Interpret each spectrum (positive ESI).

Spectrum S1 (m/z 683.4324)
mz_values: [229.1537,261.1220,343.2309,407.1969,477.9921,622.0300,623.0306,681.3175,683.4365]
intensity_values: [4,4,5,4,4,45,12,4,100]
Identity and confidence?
Ion formula probably C35H64NaO11+. Another ion of the same compound would help confirm this. Elutes at 5.4 min.

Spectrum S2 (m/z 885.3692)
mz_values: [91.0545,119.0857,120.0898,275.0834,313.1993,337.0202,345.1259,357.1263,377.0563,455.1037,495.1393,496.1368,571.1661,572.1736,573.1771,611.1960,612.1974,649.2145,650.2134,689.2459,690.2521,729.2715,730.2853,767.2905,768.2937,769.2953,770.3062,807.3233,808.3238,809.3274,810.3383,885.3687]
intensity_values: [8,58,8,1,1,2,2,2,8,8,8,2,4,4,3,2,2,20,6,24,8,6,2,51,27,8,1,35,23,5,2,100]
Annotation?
[M+H]+ of C53H58O8P2; best candidate, uncertain: CC(C)(c1ccccc1)c1ccc(OP2(=O)OCC3(CO2)COP(=O)(Oc2ccc(C(C)(C)c4ccccc4)cc2C(C)(C)c2ccccc2)OC3)c(C(C)(C)c2ccccc2)c1. Elutes at 6.6 min.
Assigned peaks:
  91.0545: C7H7+
  119.0857: C9H11+
  377.0563: C14H19O8P2+
  455.1037: C20H25O8P2+
  571.1661: C29H33O8P2+
  573.1771: C36H31O3P2+
  650.2134: C42H36O3P2+•
  768.2937: C51H46O3P2+•
  807.3233: C47H53O8P2+
  885.3687: precursor
Possible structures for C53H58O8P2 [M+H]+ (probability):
  CC(C)(c1ccccc1)c1ccc(OP2(=O)OCC3(CO2)COP(=O)(Oc2ccc(C(C)(C)c4ccccc4)cc2C(C)(C)c2ccccc2)OC3)c(C(C)(C)c2ccccc2)c1 0.55
  other 0.45

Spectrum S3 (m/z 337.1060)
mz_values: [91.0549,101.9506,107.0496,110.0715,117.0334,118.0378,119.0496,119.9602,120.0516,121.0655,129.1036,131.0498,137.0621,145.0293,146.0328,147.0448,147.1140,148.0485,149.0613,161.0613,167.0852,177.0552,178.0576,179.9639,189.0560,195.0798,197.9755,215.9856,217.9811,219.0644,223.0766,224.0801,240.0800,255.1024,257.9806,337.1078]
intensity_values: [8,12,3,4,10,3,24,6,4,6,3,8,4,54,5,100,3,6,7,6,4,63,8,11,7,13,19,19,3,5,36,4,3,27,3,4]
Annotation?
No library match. No formula scored well. Low-mass fragments fit 121.0655 C8H9O+, 91.0549 C7H7+. Elutes at 4.3 min.

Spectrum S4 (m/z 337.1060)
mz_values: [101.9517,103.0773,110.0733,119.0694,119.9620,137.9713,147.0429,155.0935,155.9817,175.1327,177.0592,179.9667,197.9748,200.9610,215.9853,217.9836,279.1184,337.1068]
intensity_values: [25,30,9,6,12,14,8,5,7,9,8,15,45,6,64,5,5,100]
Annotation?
Ion formula C18H18NaO5+; adduct and structure open. Another ion of the same compound would help confirm this. Some main peaks are unassigned, so the spectrum may be mixed. Elutes at 4.7 min.

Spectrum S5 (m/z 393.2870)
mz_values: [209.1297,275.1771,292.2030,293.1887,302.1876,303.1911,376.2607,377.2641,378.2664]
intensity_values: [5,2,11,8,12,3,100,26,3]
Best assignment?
[M+NH4]+ of C21H33N3O3; best candidate, uncertain: CC(C)(C)C(=O)Nc1cc(NC(=O)C(C)(C)C)cc(NC(=O)C(C)(C)C)c1. Likely class: Benzene and substituted derivatives. Elutes at 4.4 min.
Assigned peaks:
  209.1297: C11H17N2O2+
  292.2030: C16H26N3O2+
  293.1887: C16H25N2O3+
  376.2607: C21H34N3O3+
Possible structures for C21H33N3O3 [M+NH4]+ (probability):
  CC(C)(C)C(=O)Nc1cc(NC(=O)C(C)(C)C)cc(NC(=O)C(C)(C)C)c1 0.67
  N-[3,5-bis(2-methylbutanoylamino)phenyl]-2-methylbutanamide, CCC(C)C(=O)Nc1cc(NC(=O)C(C)CC)cc(NC(=O)C(C)CC)c1 0.05
  other 0.28

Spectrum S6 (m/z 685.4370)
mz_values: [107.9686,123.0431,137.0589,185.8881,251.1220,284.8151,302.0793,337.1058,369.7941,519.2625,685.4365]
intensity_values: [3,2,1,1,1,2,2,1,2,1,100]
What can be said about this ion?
Ion formula probably C42H63NaO4P+. Another ion of the same compound would help confirm this. Elutes at 6.8 min.

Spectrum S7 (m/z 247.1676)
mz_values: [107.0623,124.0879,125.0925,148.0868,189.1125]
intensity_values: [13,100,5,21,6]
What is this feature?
Ion formula probably C12H19N6+. A better scan would help confirm this. Elutes at 6.2 min.
Assigned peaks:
  124.0879: C6H10N3+
  148.0868: C8H10N3+

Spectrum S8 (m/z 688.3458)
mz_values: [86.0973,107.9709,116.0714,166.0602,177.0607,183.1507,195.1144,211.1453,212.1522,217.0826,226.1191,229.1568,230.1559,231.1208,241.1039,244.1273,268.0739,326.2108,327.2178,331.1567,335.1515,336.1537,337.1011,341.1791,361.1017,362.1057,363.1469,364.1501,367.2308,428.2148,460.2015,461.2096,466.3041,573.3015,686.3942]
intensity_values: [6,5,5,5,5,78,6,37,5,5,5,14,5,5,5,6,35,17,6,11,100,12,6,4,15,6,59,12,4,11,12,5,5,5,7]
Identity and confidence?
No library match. No formula scored well. Low-mass fragments fit 116.0714 C5H10NO2+, 86.0973 C5H12N+. Elutes at 4.3 min.

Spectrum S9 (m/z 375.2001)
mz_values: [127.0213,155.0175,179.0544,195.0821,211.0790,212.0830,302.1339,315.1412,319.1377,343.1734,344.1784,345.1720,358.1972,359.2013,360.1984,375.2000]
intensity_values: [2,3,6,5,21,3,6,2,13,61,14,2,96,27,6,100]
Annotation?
Ion formula probably C22H31O3S+. Elutes at 4.6 min.
Assigned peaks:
  195.0821: C14H11O+
  211.0790: C11H15O2S+
  319.1377: C18H23O3S+
  343.1734: C21H27O2S+
  358.1972: C22H30O2S+•
  375.2000: precursor
Possible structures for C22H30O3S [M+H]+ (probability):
  Cc1cc(S(=O)c2cc(C)c(O)c(C(C)(C)C)c2)cc(C(C)(C)C)c1O 0.24
  Cc1cc(O)c(C(C)(C)C)cc1S(=O)c1cc(C(C)(C)C)c(O)cc1C 0.23
  Cc1cc(O)cc(C(C)(C)C)c1S(=O)c1c(C)cc(O)cc1C(C)(C)C 0.04
  other 0.49

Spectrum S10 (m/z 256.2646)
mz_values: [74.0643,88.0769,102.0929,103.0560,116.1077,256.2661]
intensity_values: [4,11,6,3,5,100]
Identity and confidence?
[M+H]+ of C16H33NO; probably Palmitamide, CCCCCCCCCCCCCCCC(N)=O or a near isomer. Elutes at 5.8 min.
Assigned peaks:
  88.0769: C4H10NO+
  116.1077: C6H14NO+
  256.2661: precursor
Possible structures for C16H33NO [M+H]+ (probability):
  Palmitamide, CCCCCCCCCCCCCCCC(N)=O 0.38
  N-tetradecylacetamide, CCCCCCCCCCCCCCNC(C)=O 0.03
  other 0.59

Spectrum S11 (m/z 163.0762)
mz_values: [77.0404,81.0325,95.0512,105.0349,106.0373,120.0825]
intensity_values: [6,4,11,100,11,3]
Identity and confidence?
Ion formula probably C10H11O2+. A better scan would help confirm this. Elutes at 3.8 min.
Assigned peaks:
  105.0349: C7H5O+
Possible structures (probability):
  Benzoylacetone, CC(=O)CC(=O)c1ccccc1 as [M+H]+ 0.19
  2-hydroxypropyl benzoate, CC(O)COC(=O)c1ccccc1 as [M+H-H2O]+ 0.07
  Allyl benzoate, C=CCOC(=O)c1ccccc1 as [M+H]+ 0.04
  other 0.70

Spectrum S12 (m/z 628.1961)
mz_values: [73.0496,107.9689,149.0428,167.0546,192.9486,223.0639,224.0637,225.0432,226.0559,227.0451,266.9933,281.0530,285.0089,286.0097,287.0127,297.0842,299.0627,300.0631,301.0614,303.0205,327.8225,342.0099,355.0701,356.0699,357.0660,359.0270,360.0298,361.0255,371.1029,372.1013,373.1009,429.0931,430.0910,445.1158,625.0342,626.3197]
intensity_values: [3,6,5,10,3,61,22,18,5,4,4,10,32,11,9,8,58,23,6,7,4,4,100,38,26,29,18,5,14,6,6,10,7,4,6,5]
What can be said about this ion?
Likely siloxane background ion. Elutes at 6.5 min.

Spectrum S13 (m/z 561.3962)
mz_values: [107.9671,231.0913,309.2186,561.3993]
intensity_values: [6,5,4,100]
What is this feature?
Ion formula probably C28H58NaO9+. Another ion of the same compound would help confirm this. Elutes at 5.5 min.

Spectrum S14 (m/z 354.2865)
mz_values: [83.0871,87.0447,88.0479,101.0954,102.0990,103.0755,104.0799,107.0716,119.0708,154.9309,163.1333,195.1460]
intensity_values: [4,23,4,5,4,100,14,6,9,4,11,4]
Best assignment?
C17H40NO6+; most likely C17H36O6 as [M+NH4]+. No structure assigned. Likely class: Organooxygen compounds. Elutes at 4.7 min.
Assigned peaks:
  87.0447: C4H7O2+
  103.0755: C5H11O2+
  107.0716: C4H11O3+
  119.0708: C5H11O3+
  163.1333: C8H19O3+
Possible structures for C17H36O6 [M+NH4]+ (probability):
  CCCCOCCOCCOCOCCOCCOCCCC 0.45
  CC(C)COCCOCCOCOCCOCCOCC(C)C 0.03
  other 0.52

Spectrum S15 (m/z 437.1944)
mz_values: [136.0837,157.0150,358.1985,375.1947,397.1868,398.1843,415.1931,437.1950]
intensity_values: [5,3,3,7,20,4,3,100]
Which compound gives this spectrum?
Ion formula probably C24H30NaO6+. A better scan would help confirm this. Elutes at 4.6 min.

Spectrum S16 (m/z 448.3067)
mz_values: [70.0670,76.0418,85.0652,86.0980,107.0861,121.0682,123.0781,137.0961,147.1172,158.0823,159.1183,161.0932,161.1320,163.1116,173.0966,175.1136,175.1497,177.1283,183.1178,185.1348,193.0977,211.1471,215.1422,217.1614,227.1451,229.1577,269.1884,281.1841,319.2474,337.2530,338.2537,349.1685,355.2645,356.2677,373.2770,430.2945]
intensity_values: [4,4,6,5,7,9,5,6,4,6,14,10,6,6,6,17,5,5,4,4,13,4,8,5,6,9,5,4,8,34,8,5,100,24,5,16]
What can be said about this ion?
Ion formula C26H42NO5+; adduct and structure open. A better scan would help confirm this. Elutes at 4.0 min.
Assigned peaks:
  85.0652: C5H9O+
  107.0861: C8H11+
  137.0961: C9H13O+
  147.1172: C11H15+
  158.0823: C7H12NO3+
  159.1183: C12H15+
  163.1116: C11H15O+
  173.0966: C12H13O+
  175.1497: C13H19+
  177.1283: C12H17O+
  183.1178: C14H15+
  227.1451: C16H19O+
  337.2530: C24H33O+
  355.2645: C24H35O2+
  373.2770: C24H37O3+

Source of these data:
Instrument: impact HD
Sample metadata: extract: methanol-water (1:1); time: 48 h; setting: anaerobic; run type: medium control; material: culture medium; medium: diluted BHI; treatment: reference chemical compound mix
Project: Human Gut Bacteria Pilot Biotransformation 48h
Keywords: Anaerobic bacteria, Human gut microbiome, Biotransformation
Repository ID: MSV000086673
